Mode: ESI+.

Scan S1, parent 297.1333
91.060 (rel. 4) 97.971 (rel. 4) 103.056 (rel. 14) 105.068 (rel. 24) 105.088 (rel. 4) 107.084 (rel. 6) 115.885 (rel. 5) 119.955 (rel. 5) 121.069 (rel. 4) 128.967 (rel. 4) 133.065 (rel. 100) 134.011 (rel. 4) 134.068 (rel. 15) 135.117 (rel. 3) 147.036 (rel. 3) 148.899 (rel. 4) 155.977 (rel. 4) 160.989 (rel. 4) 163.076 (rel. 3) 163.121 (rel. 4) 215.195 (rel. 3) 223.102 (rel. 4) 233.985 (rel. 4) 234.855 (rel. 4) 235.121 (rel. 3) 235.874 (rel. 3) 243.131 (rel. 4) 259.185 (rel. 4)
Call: Ion C15H21O6+, likely [M+H]+ of C15H20O6; structure open. A better scan would help confirm this. Confidence 0.72. tR 4.5 min.

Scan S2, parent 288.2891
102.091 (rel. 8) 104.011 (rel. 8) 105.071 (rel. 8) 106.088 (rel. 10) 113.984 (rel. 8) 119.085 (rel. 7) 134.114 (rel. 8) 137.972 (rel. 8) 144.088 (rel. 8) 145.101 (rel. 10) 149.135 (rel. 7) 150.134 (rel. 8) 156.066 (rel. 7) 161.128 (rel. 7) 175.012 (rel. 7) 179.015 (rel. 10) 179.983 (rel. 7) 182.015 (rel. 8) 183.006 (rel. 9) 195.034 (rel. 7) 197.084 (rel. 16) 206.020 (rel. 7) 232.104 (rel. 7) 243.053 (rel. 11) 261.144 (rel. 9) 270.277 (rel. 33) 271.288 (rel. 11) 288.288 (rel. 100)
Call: Peaks explained: 270.277 C17H36NO+, 102.091 C5H12NO+. Tentative composition C17H38NO2+. tR 4.5 min.

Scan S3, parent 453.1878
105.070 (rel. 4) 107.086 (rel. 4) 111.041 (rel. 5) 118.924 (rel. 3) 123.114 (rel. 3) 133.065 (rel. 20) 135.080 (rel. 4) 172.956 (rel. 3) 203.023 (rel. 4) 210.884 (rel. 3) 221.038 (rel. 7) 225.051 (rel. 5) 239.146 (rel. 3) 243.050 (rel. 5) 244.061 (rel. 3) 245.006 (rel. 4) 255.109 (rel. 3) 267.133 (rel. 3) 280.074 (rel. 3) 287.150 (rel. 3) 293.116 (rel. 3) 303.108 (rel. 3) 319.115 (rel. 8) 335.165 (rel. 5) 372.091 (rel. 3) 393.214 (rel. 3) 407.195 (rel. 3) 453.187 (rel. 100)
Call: Tentative composition C24H30NaO7+. A better scan would help confirm this. Confidence 0.77. tR 4.5 min.

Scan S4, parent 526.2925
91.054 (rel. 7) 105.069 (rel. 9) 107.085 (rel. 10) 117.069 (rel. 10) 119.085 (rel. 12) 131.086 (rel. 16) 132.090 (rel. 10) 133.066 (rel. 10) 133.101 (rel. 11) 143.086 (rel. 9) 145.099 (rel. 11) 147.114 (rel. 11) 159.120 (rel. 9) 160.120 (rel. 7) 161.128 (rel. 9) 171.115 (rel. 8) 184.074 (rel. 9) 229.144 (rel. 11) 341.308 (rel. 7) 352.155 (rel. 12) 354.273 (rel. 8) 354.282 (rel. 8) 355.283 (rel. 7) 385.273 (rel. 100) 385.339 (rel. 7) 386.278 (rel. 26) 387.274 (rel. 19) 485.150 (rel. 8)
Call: Losses from the precursor: C2H8NO4P to 385.273. Peaks explained: 131.086 C10H11+, 119.085 C9H11+. Tentative composition C27H45NO7P+. Class: Glycerophospholipids. Confidence 0.83. tR 5.6 min.

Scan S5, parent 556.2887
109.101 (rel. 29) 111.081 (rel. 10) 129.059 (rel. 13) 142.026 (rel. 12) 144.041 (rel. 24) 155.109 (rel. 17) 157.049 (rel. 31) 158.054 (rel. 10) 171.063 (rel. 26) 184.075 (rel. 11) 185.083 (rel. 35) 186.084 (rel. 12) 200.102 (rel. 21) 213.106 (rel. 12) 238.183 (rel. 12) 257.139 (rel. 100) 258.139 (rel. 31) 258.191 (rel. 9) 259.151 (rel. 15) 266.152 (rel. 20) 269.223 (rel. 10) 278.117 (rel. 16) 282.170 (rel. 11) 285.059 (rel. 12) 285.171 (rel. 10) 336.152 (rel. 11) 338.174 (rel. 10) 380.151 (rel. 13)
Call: Small ions: 111.081 C7H11O+, 109.101 C8H13+. tR 5.7 min.

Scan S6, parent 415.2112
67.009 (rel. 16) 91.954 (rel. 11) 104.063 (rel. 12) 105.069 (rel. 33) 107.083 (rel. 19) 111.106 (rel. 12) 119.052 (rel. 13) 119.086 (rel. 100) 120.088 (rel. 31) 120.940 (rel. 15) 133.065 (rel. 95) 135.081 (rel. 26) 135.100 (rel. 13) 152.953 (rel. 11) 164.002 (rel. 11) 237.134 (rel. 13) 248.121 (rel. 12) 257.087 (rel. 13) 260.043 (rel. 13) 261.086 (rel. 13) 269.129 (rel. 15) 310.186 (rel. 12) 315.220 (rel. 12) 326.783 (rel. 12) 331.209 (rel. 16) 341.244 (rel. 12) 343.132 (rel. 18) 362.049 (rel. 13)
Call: Main product ions: 237.134 C10H21O6+, 135.100 C6H15O3+, 135.081 C9H11O+, 133.065 C9H9O+, 119.086 C9H11+, 105.069 C8H9+. Tentative composition C24H31O6+. Much of the strong signal is not assigned to this ion. tR 5.5 min.

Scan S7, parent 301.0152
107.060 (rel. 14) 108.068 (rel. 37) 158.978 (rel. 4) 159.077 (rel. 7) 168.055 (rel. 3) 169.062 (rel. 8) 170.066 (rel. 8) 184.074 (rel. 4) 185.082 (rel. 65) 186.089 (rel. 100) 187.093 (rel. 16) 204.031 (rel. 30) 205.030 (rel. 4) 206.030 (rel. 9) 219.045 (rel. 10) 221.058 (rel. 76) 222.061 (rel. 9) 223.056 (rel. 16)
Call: Losses from the precursor: SO3 to 221.058. Formula candidates: C10H10ClN4O3S+ (69% of fragment height). tR 0.5 min.

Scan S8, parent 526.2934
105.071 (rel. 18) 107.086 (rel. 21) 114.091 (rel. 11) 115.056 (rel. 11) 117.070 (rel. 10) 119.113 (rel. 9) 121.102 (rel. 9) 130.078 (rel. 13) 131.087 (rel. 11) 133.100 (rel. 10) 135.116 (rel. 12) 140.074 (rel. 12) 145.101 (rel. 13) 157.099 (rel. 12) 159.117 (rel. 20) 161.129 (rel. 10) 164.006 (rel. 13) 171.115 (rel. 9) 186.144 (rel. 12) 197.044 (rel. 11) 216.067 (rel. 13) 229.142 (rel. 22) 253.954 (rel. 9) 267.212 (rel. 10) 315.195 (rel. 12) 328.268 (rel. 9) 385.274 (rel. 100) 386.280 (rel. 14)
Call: Losses from the precursor: C2H8NO4P to 385.274. Fragments: 385.274 C25H37O3+, 229.142 C12H21O4+. Tentative composition C27H45NO7P+. Class: Glycerophospholipids. Confidence 0.82. tR 5.6 min.

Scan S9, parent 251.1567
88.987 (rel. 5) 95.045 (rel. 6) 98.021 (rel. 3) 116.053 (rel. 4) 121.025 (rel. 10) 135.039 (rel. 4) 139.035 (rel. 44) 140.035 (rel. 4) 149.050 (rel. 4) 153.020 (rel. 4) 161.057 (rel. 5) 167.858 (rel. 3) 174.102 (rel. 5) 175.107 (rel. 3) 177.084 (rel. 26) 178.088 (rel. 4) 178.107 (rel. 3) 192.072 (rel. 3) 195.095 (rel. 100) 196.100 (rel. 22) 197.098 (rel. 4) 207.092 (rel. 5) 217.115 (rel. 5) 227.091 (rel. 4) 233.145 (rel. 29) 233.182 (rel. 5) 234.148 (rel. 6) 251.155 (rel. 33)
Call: Losses from the precursor: H2O to 233.145, C4H8 to 195.095. tR 5.1 min.

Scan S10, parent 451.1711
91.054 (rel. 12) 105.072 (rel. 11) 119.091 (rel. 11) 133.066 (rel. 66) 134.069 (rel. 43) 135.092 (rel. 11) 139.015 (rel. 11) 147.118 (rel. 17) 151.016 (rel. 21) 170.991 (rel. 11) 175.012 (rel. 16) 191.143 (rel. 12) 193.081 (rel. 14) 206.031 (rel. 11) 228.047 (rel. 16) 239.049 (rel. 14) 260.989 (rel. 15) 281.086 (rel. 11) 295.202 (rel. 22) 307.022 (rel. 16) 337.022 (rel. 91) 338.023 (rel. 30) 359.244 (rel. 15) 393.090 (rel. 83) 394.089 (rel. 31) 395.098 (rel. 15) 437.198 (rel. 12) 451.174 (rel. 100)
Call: Composition C24H28NaO7+; not identified further. This ion alone may not settle the call. Much of the strong signal is not assigned to this ion. tR 4.2 min.

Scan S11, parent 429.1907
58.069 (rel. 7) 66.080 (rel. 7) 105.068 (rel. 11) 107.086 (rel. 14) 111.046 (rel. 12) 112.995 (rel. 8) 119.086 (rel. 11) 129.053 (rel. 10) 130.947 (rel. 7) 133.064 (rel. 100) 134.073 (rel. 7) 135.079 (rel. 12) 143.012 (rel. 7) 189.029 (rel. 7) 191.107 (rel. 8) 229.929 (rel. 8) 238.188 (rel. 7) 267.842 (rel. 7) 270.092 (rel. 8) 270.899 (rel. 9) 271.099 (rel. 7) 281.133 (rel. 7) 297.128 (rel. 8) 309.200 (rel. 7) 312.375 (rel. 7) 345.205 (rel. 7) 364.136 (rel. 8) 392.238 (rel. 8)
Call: Peaks explained: 133.064 C9H9O+, 107.086 C8H11+. Tentative composition C24H29O7+. Confidence 0.86. tR 4.3 min.

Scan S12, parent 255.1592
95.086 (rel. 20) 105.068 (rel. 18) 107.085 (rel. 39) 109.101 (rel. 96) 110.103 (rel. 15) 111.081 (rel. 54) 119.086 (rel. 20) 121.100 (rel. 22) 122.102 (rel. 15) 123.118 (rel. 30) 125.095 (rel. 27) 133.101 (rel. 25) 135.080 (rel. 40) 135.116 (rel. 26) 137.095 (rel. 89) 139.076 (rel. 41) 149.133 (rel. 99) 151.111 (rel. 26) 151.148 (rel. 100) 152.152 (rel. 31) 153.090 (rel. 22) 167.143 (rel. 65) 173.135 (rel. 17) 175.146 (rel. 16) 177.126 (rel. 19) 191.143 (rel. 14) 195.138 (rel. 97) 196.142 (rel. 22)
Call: Losses from the precursor: C2H4O2 to 195.138, CH2O2 + H2O to 191.143, C5H8O4 to 123.118, C6H10O4 to 109.101. Fragments: 151.148 C11H19+, 149.133 C11H17+. Ion C14H23O4+, likely [M+H]+ of C14H22O4; structure open. Confidence 0.88. tR 4.0 min.

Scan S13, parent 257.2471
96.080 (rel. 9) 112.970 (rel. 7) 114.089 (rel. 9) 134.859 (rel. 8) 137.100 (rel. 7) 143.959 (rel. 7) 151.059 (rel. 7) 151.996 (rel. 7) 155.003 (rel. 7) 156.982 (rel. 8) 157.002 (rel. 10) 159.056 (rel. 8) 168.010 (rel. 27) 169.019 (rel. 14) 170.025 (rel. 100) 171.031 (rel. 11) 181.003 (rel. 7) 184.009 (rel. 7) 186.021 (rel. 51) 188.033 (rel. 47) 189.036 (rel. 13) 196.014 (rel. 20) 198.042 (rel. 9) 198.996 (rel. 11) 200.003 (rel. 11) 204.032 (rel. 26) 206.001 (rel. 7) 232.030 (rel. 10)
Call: Tentative composition C16H33O2+. Much of the strong signal is not assigned to this ion. tR 1.2 min.

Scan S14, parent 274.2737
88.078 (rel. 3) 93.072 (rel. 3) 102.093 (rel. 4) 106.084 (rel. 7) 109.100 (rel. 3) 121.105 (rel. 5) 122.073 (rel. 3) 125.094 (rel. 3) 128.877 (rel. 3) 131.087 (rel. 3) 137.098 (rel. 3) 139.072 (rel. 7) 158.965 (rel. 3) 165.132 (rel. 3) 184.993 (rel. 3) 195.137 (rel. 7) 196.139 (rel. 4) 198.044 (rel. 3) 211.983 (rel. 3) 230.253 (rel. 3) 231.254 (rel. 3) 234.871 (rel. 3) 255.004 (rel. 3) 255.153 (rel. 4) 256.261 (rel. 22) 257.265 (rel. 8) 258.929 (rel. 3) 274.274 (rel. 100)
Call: Assigned ions: 256.261 C16H34NO+, 109.100 C8H13+. Composition C16H36NO2+; not identified further. tR 4.0 min.

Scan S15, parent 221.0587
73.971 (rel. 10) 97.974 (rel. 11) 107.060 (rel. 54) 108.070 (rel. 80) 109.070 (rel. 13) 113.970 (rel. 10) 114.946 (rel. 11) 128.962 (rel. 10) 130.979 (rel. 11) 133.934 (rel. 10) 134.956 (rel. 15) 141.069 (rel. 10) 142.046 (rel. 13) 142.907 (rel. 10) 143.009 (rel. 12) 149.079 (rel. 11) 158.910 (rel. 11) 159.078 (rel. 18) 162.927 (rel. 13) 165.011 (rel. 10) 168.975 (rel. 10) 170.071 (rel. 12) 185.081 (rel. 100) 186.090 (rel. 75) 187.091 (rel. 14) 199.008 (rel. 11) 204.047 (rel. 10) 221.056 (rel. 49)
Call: Tentative composition C10H10ClN4+. Confidence 0.57. tR 0.5 min.
Ranked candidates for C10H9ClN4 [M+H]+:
Cc1cc2cc3n(c2nn1)N=C(Cl)CC3 0.14
other 0.86

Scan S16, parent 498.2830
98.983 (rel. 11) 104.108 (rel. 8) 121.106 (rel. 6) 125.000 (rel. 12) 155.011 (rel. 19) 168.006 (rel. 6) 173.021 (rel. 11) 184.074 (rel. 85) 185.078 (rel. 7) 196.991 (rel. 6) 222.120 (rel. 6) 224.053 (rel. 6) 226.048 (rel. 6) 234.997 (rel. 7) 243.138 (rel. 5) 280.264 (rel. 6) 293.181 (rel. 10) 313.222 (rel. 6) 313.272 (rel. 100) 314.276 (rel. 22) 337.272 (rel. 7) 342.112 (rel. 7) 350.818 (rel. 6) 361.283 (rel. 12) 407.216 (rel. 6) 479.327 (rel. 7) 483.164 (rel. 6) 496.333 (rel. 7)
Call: Fragment formulas: 361.283 C20H42O3P+, 313.272 C19H37O3+, 184.074 C12H10NO+, 173.021 C3H10O6P+, 125.000 C2H6O4P+, 98.983 H4O4P+. Tentatively the lipid LPS 16:0 (C22H44NO9P, [M+H]+). Confidence 0.58. tR 5.8 min.

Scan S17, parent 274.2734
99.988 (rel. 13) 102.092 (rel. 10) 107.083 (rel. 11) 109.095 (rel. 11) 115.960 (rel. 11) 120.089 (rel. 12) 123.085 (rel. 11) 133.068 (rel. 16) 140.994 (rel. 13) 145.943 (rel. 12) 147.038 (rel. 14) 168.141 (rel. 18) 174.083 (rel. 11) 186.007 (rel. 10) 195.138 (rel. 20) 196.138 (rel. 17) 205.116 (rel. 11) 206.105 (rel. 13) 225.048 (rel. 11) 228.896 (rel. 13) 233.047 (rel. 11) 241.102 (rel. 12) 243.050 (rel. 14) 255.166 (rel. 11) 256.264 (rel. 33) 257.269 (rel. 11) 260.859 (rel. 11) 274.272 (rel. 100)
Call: Losses from the precursor: H2O to 256.264. Main product ions: 256.264 C16H34NO+, 102.092 C5H12NO+. Tentative composition C16H36NO2+. Much of the strong signal is not assigned to this ion. tR 4.1 min.

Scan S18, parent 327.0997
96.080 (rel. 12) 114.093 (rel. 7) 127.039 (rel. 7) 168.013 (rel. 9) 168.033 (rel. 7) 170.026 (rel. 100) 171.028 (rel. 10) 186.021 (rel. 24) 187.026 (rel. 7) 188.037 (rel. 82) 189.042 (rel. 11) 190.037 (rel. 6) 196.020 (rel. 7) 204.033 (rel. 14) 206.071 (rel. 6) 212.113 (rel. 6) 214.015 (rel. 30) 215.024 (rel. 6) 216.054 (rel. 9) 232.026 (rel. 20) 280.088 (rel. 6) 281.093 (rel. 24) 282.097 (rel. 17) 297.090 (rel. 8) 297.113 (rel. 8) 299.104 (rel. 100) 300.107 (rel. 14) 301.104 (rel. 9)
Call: Losses from the precursor: CO to 299.104, CH2O2 to 281.093. Small ions: 96.080 C6H10N+. tR 0.9 min.

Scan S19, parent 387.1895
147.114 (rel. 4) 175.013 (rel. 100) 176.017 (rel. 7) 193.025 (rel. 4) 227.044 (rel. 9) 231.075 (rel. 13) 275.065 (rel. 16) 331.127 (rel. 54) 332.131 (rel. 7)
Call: Losses from the precursor: C4H8 to 331.127. Tentative composition C21H27N2O5+. A better scan would help confirm this. Confidence 0.74. tR 4.8 min.

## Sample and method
Organism or sample type: Homo sapiens
Acquired on: maXis
Preparation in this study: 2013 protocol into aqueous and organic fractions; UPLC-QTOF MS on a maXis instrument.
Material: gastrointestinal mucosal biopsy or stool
Method: organic extract, maXis
Study: Human dataset
Tags: Human, Gastrointestinal tract
Accession: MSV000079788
